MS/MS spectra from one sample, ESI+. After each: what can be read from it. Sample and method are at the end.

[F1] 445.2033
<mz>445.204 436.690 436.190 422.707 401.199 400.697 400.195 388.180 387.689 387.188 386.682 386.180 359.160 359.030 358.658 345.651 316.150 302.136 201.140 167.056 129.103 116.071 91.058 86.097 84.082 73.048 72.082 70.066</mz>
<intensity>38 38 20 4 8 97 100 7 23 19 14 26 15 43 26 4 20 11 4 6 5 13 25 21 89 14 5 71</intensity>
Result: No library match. Formula: undetermined. Fragments with one fitting formula: 116.071 C5H10NO2+, 86.097 C5H12N+, 84.082 C5H10N+. Commonly read as 86.097 (leucine or isoleucine immonium), 84.082 (lysine or pipecolate immonium), though other structures fit. Observed at 9.3 min.

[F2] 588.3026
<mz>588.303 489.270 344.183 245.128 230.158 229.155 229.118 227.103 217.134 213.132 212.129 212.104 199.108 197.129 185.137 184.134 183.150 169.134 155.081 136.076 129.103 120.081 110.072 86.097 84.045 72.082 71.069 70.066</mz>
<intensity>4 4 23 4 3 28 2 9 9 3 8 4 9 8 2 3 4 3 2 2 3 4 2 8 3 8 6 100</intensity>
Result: C29H42N5O8+; most likely C29H41N5O8 as [M+H]+. No structure assigned. Class: Polypeptides. (p = 0.89). Observed at 9.3 min.
Assigned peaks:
- 588.303 C29H42N5O8+ precursor
- 344.183 C15H26N3O6+
- 229.155 C11H21N2O3+
- 227.103 C10H15N2O4+
- 217.134 C13H17N2O+
- 212.129 C11H18NO3+
- 199.108 C9H15N2O3+
- 197.129 C10H17N2O2+
- 86.097 C5H12N+
- 72.082 C4H10N+
- 70.066 C4H8N+
Possible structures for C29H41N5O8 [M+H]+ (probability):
- CC(C)C(NC(=O)C(CCC(=O)O)NC(=O)C1CCCN1C(=O)C(Cc1ccccc1)NC(=O)C1CCCN1)C(=O)O (in silico): 17%
- CC(C)C(NC(=O)C(CCC(=O)O)NC(=O)C1CCCN1C(=O)C1CCCN1C(=O)C(N)Cc1ccccc1)C(=O)O (in silico): 5%
- none of these: 78%

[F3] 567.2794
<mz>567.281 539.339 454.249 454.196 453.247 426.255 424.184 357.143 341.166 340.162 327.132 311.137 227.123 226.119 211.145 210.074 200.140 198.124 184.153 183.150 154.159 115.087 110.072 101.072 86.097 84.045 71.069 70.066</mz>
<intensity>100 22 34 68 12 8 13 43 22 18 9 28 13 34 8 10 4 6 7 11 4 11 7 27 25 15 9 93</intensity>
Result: Ion formula probably C28H40N4NaO7+. Another ion of the same compound would help confirm this. (p = 0.63). Observed at 9.4 min.
Assigned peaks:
- 567.281 C28H40N4NaO7+ precursor
- 454.196 C22H29N3NaO6+
- 453.247 C20H36N3NaO7+•
- 327.132 C16H20N2NaO4+
- 226.119 C10H16N3O3+
- 211.145 C11H19N2O2+
- 210.074 C8H13NNaO4+
- 200.140 C9H18N3O2+
- 198.124 C9H16N3O2+
- 183.150 C10H19N2O+
- 154.159 C10H20N+
- 115.087 C5H11N2O+
- 110.072 C5H8N3+
- 101.072 C4H9N2O+
- 86.097 C5H12N+
- 84.045 C4H6NO+
- 70.066 C4H8N+

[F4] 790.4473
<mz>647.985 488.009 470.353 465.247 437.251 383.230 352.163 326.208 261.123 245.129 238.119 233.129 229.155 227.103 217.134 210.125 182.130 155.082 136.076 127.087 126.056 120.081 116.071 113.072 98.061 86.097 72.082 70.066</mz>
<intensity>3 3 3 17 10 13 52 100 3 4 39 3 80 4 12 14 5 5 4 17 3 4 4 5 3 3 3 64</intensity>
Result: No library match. Formula: undetermined. Fragments with one fitting formula: 127.087 C6H11N2O+, 113.072 C5H9N2O+. Observed at 9.5 min.

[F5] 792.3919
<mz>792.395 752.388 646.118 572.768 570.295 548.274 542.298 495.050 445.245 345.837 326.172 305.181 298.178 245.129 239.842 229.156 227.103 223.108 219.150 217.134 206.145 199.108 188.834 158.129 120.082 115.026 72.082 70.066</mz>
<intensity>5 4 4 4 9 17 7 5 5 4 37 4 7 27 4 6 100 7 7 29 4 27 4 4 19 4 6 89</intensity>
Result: C40H54N7O10+; most likely C40H53N7O10 as [M+H]+. No structure assigned. Class: Polypeptides. (p = 0.89). Observed at 9.5 min.
Assigned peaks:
- 792.395 C40H54N7O10+ precursor
- 752.388 C39H54N5O10+ loss of CN2
- 570.295 C29H40N5O7+
- 548.274 C26H38N5O8+
- 326.172 C15H24N3O5+
- 298.178 C14H24N3O4+
- 245.129 C14H17N2O2+
- 229.156 C11H21N2O3+
- 227.103 C10H15N2O4+
- 223.108 C11H15N2O3+
- 219.150 C13H19N2O+
- 217.134 C13H17N2O+
- 199.108 C9H15N2O3+
- 158.129 C7H16N3O+
- 120.082 C8H10N+
- 72.082 C4H10N+
- 70.066 C4H8N+
Possible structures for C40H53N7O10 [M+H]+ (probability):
- CC(C)C(NC(=O)C(CCC(=O)O)NC(=O)C1CCCN1C(=O)C(Cc1ccccc1)NC(=O)C1CCCN1)C(=O)NC(Cc1ccccc1)C(=O)NCC(=O)O (in silico): 13%
- none of these: 87%

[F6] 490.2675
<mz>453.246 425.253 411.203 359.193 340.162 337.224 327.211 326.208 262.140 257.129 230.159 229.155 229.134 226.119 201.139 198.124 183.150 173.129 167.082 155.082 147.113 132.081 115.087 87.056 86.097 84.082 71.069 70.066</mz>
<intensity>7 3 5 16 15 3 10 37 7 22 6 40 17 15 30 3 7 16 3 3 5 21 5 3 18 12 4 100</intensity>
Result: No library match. Formula: undetermined. Fragments with one fitting formula: 173.129 C8H17N2O2+, 147.113 C6H15N2O2+, 132.081 C9H10N+, 86.097 C5H12N+, 84.082 C5H10N+. Commonly read as 86.097 (leucine or isoleucine immonium), though other structures fit. Observed at 9.5 min.

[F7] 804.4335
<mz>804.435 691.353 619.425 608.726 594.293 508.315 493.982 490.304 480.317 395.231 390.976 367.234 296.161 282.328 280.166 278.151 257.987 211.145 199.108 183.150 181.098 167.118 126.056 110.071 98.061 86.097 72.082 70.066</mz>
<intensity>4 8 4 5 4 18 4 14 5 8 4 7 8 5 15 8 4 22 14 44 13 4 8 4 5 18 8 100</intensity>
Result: Ion formula probably C39H62N7O9S+. (p = 0.51). Observed at 9.6 min.
Assigned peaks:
- 804.435 C39H62N7O9S+ precursor
- 508.315 C25H42N5O6+
- 395.231 C19H31N4O5+
- 367.234 C17H35O8+
- 296.161 C14H22N3O4+
- 280.166 C14H22N3O3+
- 278.151 C14H20N3O3+
- 211.145 C11H19N2O2+
- 199.108 C9H15N2O3+
- 183.150 C10H19N2O+
- 181.098 C9H13N2O2+
- 126.056 C6H8NO2+
- 110.071 C5H8N3+
- 98.061 C5H8NO+
- 86.097 C5H12N+
- 72.082 C4H10N+
- 70.066 C4H8N+

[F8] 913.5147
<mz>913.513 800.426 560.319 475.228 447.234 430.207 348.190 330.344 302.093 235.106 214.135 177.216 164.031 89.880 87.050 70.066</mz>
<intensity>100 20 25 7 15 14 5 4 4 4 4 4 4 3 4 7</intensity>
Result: Tentatively CCC(C)C(NC(=O)C(CC(N)=O)NC(=O)C(CCC(N)=O)NC(=O)C1CCCN1C(=O)C(N)CC(C)C)C(=O)N1CCCC1C(=O)N1CCCC1C(=O)NC(CC(C)C)C(=O)O or a related isomer (C42H70N10O11, [M+Na]+). Another ion of the same compound would help confirm this. (p = 0.52). Observed at 9.6 min.
Assigned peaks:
- 913.513 C42H70N10NaO11+ precursor
- 302.093 C18H12N3O2+
- 214.135 C13H16N3+
- 70.066 C4H8N+

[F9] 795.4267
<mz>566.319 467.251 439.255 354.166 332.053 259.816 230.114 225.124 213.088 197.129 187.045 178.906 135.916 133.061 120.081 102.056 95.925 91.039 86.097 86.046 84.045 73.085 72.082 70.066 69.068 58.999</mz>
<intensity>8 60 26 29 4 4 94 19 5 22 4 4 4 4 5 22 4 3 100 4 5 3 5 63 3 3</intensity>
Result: C36H59N8O12+; most likely C36H58N8O12 as [M+H]+. No structure assigned. (p = 0.88). Observed at 9.7 min.
Assigned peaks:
- 230.114 C9H16N3O4+
- 225.124 C11H17N2O3+
- 213.088 C9H13N2O4+
- 197.129 C10H17N2O2+
- 133.061 C4H9N2O3+
- 120.081 C8H10N+
- 102.056 C4H8NO2+
- 86.097 C5H12N+
- 84.045 C4H6NO+
- 72.082 C4H10N+
- 70.066 C4H8N+

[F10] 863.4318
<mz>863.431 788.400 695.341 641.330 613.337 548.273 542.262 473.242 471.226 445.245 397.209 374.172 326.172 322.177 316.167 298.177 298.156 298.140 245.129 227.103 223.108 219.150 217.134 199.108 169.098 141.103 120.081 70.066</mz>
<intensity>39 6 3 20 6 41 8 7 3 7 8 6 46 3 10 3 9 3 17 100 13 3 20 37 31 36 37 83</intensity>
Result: C43H59N8O11+; most likely C43H58N8O11 as [M+H]+. No structure assigned. (p = 0.88). Observed at 9.7 min.
Assigned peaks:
- 863.431 C43H59N8O11+ precursor
- 788.400 C41H54N7O9+ loss of C2H5NO2
- 641.330 C32H45N6O8+
- 548.273 C26H38N5O8+
- 374.172 C19H24N3O5+
- 326.172 C15H24N3O5+
- 316.167 C17H22N3O3+
- 298.156 C17H20N3O2+
- 245.129 C14H17N2O2+
- 227.103 C10H15N2O4+
- 223.108 C11H15N2O3+
- 217.134 C13H17N2O+
- 199.108 C9H15N2O3+
- 169.098 C8H13N2O2+
- 141.103 C7H13N2O+
- 120.081 C8H10N+
- 70.066 C4H8N+

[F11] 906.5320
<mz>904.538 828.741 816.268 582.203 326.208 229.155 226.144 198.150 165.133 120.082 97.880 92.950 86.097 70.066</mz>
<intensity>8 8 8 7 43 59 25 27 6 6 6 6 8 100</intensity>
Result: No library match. Formula: undetermined. Fragments with one fitting formula: 120.082 C8H10N+, 86.097 C5H12N+. Observed at 9.7 min.

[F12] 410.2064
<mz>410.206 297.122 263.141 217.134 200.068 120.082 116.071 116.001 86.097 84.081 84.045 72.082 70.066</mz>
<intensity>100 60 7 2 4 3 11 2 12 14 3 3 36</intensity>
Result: Ion formula probably C21H29N3NaO4+. (p = 0.61). Observed at 9.8 min.
Assigned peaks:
- 410.206 C21H29N3NaO4+ precursor
- 297.122 C15H18N2NaO3+
- 263.141 C14H19N2O3+
- 200.068 C10H11NNaO2+
- 120.082 C8H10N+
- 116.071 C5H10NO2+
- 86.097 C5H12N+
- 84.081 C5H10N+
- 84.045 C4H6NO+
- 72.082 C4H10N+
- 70.066 C4H8N+

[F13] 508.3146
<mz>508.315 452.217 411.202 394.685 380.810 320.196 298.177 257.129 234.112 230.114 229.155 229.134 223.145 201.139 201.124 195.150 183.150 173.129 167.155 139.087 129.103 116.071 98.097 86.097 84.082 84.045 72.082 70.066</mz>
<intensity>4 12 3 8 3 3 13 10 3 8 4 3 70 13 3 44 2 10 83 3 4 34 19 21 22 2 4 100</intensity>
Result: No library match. Formula: undetermined. Fragments with one fitting formula: 173.129 C8H17N2O2+, 167.155 C10H19N2+, 116.071 C5H10NO2+, 98.097 C6H12N+, 86.097 C5H12N+, 84.082 C5H10N+. Commonly read as 86.097 (leucine or isoleucine immonium), 84.082 (lysine or pipecolate immonium), though other structures fit. Observed at 9.8 min.

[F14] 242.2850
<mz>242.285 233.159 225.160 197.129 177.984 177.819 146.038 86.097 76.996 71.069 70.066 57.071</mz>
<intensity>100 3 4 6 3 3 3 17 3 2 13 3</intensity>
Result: The ion is C16H36N+. Observed at 9.8 min.

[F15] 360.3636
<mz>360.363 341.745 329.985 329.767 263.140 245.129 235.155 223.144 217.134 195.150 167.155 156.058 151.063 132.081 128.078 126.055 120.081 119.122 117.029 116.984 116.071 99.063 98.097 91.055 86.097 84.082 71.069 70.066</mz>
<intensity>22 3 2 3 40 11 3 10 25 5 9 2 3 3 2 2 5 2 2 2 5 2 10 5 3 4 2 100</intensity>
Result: Ion formula probably C25H46N+. (p = 0.54). Observed at 9.8 min.
Assigned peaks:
- 360.363 C25H46N+ precursor
- 120.081 C8H10N+
- 98.097 C6H12N+
- 91.055 C7H7+
- 70.066 C4H8N+

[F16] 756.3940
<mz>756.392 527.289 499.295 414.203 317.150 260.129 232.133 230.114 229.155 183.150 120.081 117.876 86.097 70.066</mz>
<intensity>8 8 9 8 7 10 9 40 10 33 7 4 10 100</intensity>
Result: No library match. Formula: undetermined. Fragments with one fitting formula: 120.081 C8H10N+, 86.097 C5H12N+. Observed at 9.9 min.

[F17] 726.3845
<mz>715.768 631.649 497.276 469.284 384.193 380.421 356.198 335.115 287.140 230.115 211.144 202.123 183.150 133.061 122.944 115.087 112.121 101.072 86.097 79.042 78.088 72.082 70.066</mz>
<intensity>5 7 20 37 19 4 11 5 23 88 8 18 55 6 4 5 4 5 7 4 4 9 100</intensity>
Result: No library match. Formula: undetermined. Fragments with one fitting formula: 115.087 C5H11N2O+, 101.072 C4H9N2O+, 86.097 C5H12N+, 72.082 C4H10N+. Observed at 9.9 min.

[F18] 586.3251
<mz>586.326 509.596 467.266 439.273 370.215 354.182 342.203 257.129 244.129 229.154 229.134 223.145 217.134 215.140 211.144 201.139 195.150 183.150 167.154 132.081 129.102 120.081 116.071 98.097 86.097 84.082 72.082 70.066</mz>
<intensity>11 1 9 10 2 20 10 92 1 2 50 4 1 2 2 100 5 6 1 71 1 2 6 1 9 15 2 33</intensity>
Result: Ion formula probably C30H44N5O7+. Another ion of the same compound would help confirm this. (p = 0.80). Observed at 9.9 min.
Assigned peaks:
- 586.326 C30H44N5O7+ precursor
- 467.266 C26H35N4O4+
- 439.273 C25H35N4O3+
- 354.182 C20H24N3O3+
- 342.203 C16H28N3O5+
- 257.129 C15H17N2O2+
- 229.134 C14H17N2O+
- 223.145 C12H19N2O2+
- 201.139 C13H17N2+
- 195.150 C11H19N2O+
- 183.150 C10H19N2O+
- 132.081 C9H10N+
- 116.071 C5H10NO2+
- 86.097 C5H12N+
- 84.082 C5H10N+
- 70.066 C4H8N+

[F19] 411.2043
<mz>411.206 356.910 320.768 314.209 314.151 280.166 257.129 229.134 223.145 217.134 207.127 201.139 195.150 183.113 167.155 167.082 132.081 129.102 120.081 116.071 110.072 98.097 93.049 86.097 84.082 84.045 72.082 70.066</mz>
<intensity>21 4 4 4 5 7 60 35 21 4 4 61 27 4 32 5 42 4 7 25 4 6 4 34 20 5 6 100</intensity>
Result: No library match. Formula: undetermined. Fragments with one fitting formula: 167.155 C10H19N2+, 167.082 C8H11N2O2+, 132.081 C9H10N+, 120.081 C8H10N+, 116.071 C5H10NO2+, 98.097 C6H12N+, 86.097 C5H12N+, 84.082 C5H10N+. Commonly read as 86.097 (leucine or isoleucine immonium), 84.082 (lysine or pipecolate immonium), though other structures fit. Observed at 9.9 min.

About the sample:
Species: Bacillus simplex
Mass spectrometer: Q Exactive
Preparation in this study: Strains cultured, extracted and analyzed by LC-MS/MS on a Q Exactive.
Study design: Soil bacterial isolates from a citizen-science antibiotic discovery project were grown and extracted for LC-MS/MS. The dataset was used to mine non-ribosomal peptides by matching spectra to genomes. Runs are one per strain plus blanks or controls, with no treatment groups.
Strain: TAGEM15-70-B13
Title: Tiny Earth JGI strains Batch 1
Repository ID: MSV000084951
